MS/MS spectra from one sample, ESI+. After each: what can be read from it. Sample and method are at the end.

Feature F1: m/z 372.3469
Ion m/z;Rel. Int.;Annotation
81.0697;0.086;C6H9+
95.0854;0.112;C7H11+
109.1012;0.055;C8H13+
135.1167;0.038;
186.1853;1.000;C11H24NO+
304.3006;0.033;
322.3104;0.342;C21H40NO+ (CH6O2 lost)
340.3209;0.097;C21H42NO2+ (CH4O lost)
Annotation: Tentatively the lipid Cer 22:0;O2 (C22H45NO3, [M+H]+). Elutes at 10.4 min.

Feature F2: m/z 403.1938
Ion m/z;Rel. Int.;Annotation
167.1201;0.008;
235.1814;0.008;
284.0920;0.014;
313.1175;0.007;
329.1124;0.009;
331.2092;0.213;C15H32NaO6+ (C2O3 lost)
370.2718;0.008;
403.1934;1.000;precursor
Annotation: C17H32NaO9+; most likely C17H32O9 as [M+Na]+. No structure assigned. Likely class: Carboxylic acids and derivatives. This ion alone may not settle the call. Elutes at 10.8 min.

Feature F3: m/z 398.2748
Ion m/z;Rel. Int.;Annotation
59.0488;0.033;
73.0647;0.551;C4H9O+
117.0545;0.124;C5H9O3+
131.0704;1.000;C6H11O3+
366.1732;0.037;
398.2719;0.049;precursor
Annotation: C18H40NO8+; most likely C18H36O8 as [M+NH4]+. No structure assigned. Elutes at 11.2 min.

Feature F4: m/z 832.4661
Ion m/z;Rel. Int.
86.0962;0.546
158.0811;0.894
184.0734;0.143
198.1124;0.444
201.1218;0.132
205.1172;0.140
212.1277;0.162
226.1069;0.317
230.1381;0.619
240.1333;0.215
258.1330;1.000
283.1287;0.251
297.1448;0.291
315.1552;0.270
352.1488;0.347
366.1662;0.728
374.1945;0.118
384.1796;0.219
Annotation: By mass alone: 158.0811 C7H12NO3+, 86.0962 C5H12N+. Elutes at 11.4 min.

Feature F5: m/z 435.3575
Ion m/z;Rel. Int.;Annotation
69.0697;0.055;C5H9+
72.0807;0.070;C4H10N+
115.0753;0.165;C6H11O2+
138.1277;0.068;C9H16N+
154.1228;0.209;C9H16NO+
171.1492;0.176;C9H19N2O+
184.1336;0.052;C10H18NO2+
186.1490;0.150;C10H20NO2+
203.1756;0.163;C10H23N2O2+
211.1440;0.057;C11H19N2O2+
214.1439;0.422;C11H20NO3+
231.1704;1.000;C11H23N2O3+
232.1738;0.038;
243.1704;0.096;C12H23N2O3+
297.2173;0.260;C16H29N2O3+
299.2330;0.279;C16H31N2O3+
365.2796;0.064;C21H37N2O3+ (C5H10 lost)
367.2959;0.201;C21H39N2O3+ (C5H8 lost)
Annotation: Ion formula probably C26H47N2O3+. Elutes at 11.4 min.

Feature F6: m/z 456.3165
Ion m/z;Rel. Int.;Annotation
59.0489;0.454;C3H7O+
64.9796;0.042;
73.0647;0.091;C4H9O+
101.0599;0.062;C5H9O2+
103.0752;0.207;C5H11O2+
117.0905;0.068;C6H13O2+
121.0640;0.052;C8H9O+
131.0702;1.000;C6H11O3+
135.1169;0.066;C10H15+
145.0859;0.128;C7H13O3+
173.0958;0.059;C12H13O+
199.0472;0.044;
231.1224;0.169;C11H19O5+
261.1231;0.047;
290.6960;0.041;
437.3854;0.067;
447.1535;0.044;
456.3184;0.134;precursor
Annotation: C21H46NO9+; most likely C21H42O9 as [M+NH4]+. No structure assigned. This scan alone may not settle the call. Elutes at 11.9 min.
Structure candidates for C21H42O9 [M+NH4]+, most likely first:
CC(O)COC(C)COC(C)COC(C)COC(C)COC(C)COC(C)C(=O)O (in silico): 14%
CC(O)COC(C)COC(C)COC(C)COC(C)COC(C)COCCC(=O)O: 4%
something else: 82%

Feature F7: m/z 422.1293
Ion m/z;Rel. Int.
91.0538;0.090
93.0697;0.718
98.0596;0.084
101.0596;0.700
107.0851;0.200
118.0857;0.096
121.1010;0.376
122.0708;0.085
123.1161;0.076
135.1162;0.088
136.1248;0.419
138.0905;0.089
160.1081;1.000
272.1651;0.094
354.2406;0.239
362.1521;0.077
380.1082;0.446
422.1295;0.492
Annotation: By mass alone: 160.1081 C6H14N3O2+, 122.0708 C6H8N3+, 121.1010 C9H13+, 107.0851 C8H11+, 101.0596 C5H9O2+, 98.0596 C5H8NO+, 93.0697 C7H9+, 91.0538 C7H7+. Tentative formulas, best first: C20H25ClN3O3S+ 0.48. Elutes at 12.0 min.

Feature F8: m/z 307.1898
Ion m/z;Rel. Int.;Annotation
134.0962;0.363;
149.0230;0.287;C8H5O3+
161.0959;0.412;C11H13O+
187.1115;0.330;C13H15O+
189.0542;0.415;
189.0907;0.363;C12H13O2+
189.1273;0.256;C13H17O+
201.1270;0.331;C14H17O+
219.1374;0.209;C14H19O2+ (C4H8O2 lost)
223.1323;0.258;C13H19O3+ (C5H8O lost)
227.1425;0.465;C16H19O+ (C2H8O3 lost)
245.1534;0.462;C16H21O2+ (C2H6O2 lost)
247.1315;0.153;
249.0753;1.000;
263.1632;0.209;C16H23O3+ (C2H4O lost)
267.0859;0.642;
271.1700;0.176;C18H23O2+ (2 H2O lost)
289.1826;0.196;
Annotation: The ion is C18H27O4+. Elutes at 12.7 min.
Structure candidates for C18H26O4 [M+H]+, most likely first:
CC(C)=CCc1ccc(O)c2c1C(O)CCC(C(C)O)OC2: 11%
something else: 89%

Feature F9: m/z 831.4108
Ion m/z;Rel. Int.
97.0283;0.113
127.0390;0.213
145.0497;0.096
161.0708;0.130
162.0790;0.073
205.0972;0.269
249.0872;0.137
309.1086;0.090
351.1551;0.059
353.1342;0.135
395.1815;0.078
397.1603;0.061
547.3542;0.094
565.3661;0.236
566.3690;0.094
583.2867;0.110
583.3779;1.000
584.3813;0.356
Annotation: By mass alone: 145.0497 C6H9O4+, 127.0390 C6H7O3+, 97.0283 C5H5O2+. Elutes at 12.7 min.

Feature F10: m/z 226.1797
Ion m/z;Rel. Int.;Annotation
142.1226;0.069;C8H16NO+ (C5H8O lost)
170.1175;0.049;C9H16NO2+ (C4H8 lost)
198.1852;1.000;C12H24NO+ (CO lost)
226.1801;0.492;precursor
Annotation: [M+H-H2O]+ of C13H25NO3; a weak lead is 5-(dibutylamino)-5-oxopentanoic acid, CCCCN(CCCC)C(=O)CCCC(=O)O or something close to it. Likely class: Fatty Acyls. Elutes at 12.7 min.
Structure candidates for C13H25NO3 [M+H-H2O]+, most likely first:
5-(dibutylamino)-5-oxopentanoic acid, CCCCN(CCCC)C(=O)CCCC(=O)O: 36%
5-[bis(2-methylpropyl)amino]-5-oxopentanoic acid, CC(C)CN(CC(C)C)C(=O)CCCC(=O)O: 6%
something else: 58%

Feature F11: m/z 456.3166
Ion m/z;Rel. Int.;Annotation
73.0646;0.562;C4H9O+
131.0702;1.000;C6H11O3+
Annotation: C21H46NO9+; most likely C21H42O9 as [M+NH4]+. No structure assigned. Elutes at 12.8 min.

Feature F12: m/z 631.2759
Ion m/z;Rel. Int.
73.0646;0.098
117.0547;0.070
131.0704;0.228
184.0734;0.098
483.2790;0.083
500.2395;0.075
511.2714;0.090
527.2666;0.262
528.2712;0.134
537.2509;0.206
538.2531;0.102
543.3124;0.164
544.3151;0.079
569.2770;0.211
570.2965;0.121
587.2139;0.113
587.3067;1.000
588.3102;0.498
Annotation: By mass alone: 131.0704 C6H11O3+, 117.0547 C5H9O3+, 73.0646 C4H9O+. Elutes at 13.1 min.

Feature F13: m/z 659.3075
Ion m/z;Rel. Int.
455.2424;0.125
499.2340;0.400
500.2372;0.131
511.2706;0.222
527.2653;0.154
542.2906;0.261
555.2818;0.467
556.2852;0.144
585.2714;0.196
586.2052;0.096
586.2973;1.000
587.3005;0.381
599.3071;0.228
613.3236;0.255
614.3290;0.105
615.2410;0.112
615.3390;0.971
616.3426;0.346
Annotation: The ion is C36H43N4O8+. This scan alone may not settle the call. Elutes at 13.2 min.

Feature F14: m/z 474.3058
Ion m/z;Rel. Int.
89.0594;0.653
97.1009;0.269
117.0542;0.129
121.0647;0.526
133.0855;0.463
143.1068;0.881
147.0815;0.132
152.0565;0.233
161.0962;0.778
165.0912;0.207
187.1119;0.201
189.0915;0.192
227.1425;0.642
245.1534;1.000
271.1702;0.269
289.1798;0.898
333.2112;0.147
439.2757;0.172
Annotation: By mass alone: 165.0912 C10H13O2+, 143.1068 C8H15O2+, 133.0855 C6H13O3+, 121.0647 C8H9O+, 117.0542 C5H9O3+, 97.1009 C7H13+, 89.0594 C4H9O2+. Elutes at 13.4 min.

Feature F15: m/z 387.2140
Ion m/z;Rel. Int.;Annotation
55.0539;0.102;C4H7+
57.0696;0.296;C4H9+
83.0853;0.289;C6H11+
89.0595;0.273;C4H9O2+
98.9839;0.827;H4O4P+
101.0959;0.386;C6H13O+
116.9942;0.077;
124.9997;0.333;C2H6O4P+
143.0103;0.333;C2H8O5P+
147.0804;0.082;C10H11O+
169.0257;0.105;C4H10O5P+
187.0366;0.446;C4H12O6P+
199.0729;0.471;C6H16O5P+
287.1265;0.076;
313.1983;0.271;
314.2016;1.000;
315.2043;0.227;
369.2005;0.106;
Annotation: C16H36O8P+; most likely C16H35O8P as [M+H]+. No structure assigned. Elutes at 13.5 min.
Structure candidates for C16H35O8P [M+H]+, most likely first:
bis[2-(2-butoxyethoxy)ethyl] hydrogen phosphate, CCCCOCCOCCOP(=O)(O)OCCOCCOCCCC: 14%
CCCCOCCOP(=O)(OCCOCCO)OCCOCCCC (in silico): 7%
something else: 79%

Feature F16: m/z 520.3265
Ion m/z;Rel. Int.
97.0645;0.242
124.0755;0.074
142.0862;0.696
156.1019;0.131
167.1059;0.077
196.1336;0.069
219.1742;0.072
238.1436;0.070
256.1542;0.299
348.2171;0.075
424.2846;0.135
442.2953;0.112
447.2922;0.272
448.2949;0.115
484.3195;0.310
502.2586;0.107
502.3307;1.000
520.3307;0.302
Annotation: The ion is C29H46NO7+. This scan alone may not settle the call. Elutes at 13.8 min.

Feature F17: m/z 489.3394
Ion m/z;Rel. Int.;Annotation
149.0227;0.005;
184.0736;0.023;C9H12O4+•
185.0769;0.006;
257.0778;0.009;
305.1576;0.009;C12H26NaO7+
373.0895;0.020;
417.2460;0.117;C19H38NaO8+ (C5H12 lost)
418.2491;0.022;
489.3397;1.000;precursor
Annotation: C24H50NaO8+; most likely C24H50O8 as [M+Na]+. No structure assigned. Elutes at 14.1 min.
Structure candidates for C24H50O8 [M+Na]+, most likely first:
OCCCCCCCCCCCCOCCOCCOCCOCCOCCOCCO: 22%
CCCCCCCCCCOCCOCCOCCOCCOCCOCCOCCO: 18%
CCCCCCCCCCC(O)COCCOCCOCCOCCOCCOCCO: 10%
CC(C)CCCCCCCOCCOCCOCCOCCOCCOCCOCCO: 7%
something else: 43%

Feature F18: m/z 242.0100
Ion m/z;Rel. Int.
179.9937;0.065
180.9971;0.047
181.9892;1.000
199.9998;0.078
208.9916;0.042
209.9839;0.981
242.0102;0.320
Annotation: Mass differences fit CH4O to 209.9839, C2H4O2 to 181.9892. Elutes at 14.3 min.

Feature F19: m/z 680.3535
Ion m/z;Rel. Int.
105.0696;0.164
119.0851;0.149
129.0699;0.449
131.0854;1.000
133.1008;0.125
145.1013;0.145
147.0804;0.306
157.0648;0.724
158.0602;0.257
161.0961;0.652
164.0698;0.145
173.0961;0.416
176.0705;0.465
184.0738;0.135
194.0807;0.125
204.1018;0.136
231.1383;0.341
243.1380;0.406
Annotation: By mass alone: 145.1013 C11H13+, 133.1008 C10H13+, 131.0854 C10H11+, 129.0699 C10H9+, 119.0851 C9H11+, 105.0696 C8H9+. Tentative formulas, best first: C37H50N3O9+ 0.24. Elutes at 14.4 min.

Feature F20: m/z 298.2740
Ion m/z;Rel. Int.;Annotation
81.0696;0.179;C6H9+
95.0855;0.180;C7H11+
210.1340;0.189;
250.2526;0.185;C17H32N+ (CH4O2 lost)
252.1814;0.419;
262.2530;0.184;C18H32N+ (2 H2O lost)
270.1489;0.181;
280.1753;0.244;
280.2632;1.000;C18H34NO+ (H2O lost)
281.0862;0.386;
283.1088;0.243;
Annotation: C18H36NO2+; most likely C18H35NO2 as [M+H]+. No structure assigned. Elutes at 14.6 min.

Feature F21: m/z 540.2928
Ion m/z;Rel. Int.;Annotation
67.0541;0.030;
79.0541;0.039;
80.0494;0.060;C5H6N+
81.0697;0.036;
82.0649;0.032;
91.0540;0.057;C7H7+
93.0697;0.043;C7H9+
94.0650;0.300;C6H8N+
95.0855;0.033;
96.0805;0.052;C6H10N+
105.0699;0.046;C8H9+
119.0855;0.082;C9H11+
121.1012;0.037;
133.1010;0.055;C10H13+
184.0735;0.058;C5H15NO4P+
260.2376;0.033;
262.2531;1.000;C18H32N+
280.2636;0.104;C18H34NO+
Annotation: Ion formula probably C24H47NO10P+. Elutes at 14.8 min.

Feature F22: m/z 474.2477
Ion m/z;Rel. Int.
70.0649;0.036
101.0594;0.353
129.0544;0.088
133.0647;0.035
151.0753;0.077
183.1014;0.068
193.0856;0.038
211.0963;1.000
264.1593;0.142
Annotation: Tentative formulas, best first: C26H36NO7+ 0.74. Under C26H36NO7+: assigned ions: 264.1593 C15H22NO3+, 211.0963 C11H15O4+, 183.1014 C10H15O3+, 151.0753 C9H11O2+, 129.0544 C6H9O3+, 101.0594 C5H9O2+. Elutes at 15.0 min.

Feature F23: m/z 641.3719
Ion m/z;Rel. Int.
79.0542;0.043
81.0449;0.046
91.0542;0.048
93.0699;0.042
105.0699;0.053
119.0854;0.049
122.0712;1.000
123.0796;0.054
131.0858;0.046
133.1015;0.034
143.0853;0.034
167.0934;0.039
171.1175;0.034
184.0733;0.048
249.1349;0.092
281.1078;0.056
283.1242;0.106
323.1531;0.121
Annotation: By mass alone: 122.0712 C6H8N3+, 105.0699 C8H9+. Elutes at 15.1 min.

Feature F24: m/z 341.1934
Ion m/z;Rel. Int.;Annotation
109.1013;0.009;C8H13+
121.1014;0.009;C9H13+
133.0657;0.009;C9H9O+
143.0853;0.011;C11H11+
145.1018;0.010;C11H13+
149.0235;0.026;
157.1017;0.011;C12H13+
174.1127;0.009;
193.0494;0.026;
195.1173;0.010;
239.1441;0.010;
257.0933;0.018;
267.1400;0.011;
281.1543;0.014;
281.1895;0.009;
299.1463;0.134;C13H24NaO6+ (C3H6 lost)
323.2040;0.017;
341.1932;1.000;precursor
Annotation: Ion formula probably C16H30NaO6+. This ion alone may not settle the call. Elutes at 15.2 min.

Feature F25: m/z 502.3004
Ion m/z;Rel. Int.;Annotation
59.0490;0.076;C3H7O+
97.1009;0.103;C7H13+
104.1069;0.047;C5H14NO+
117.0545;1.000;C5H9O3+
121.0646;0.114;C8H9O+
143.1066;0.324;C8H15O2+
161.0812;0.052;C7H13O4+
161.0964;0.224;C11H13O+
184.0733;0.105;C9H12O4+•
187.1121;0.069;C13H15O+
189.0911;0.078;C12H13O2+
227.1430;0.199;C16H19O+
245.1536;0.329;C16H21O2+
271.1699;0.040;C18H23O2+
289.1798;0.194;
321.2057;0.070;C19H29O4+
407.2430;0.075;C23H35O6+ (C2H9NO3 lost)
467.2626;0.054;C25H39O8+ (H2O + NH3 lost)
Annotation: Ion formula probably C25H44NO9+. Elutes at 15.4 min.

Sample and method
Source given for the study: environmental samples
Acquired on: Q Exactive
Preparation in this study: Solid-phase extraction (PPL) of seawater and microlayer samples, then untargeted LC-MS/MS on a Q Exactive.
Setting: seaspray mesocosm
Extract: solid-phase extraction (PPL)
Material: total organic matter
Dataset: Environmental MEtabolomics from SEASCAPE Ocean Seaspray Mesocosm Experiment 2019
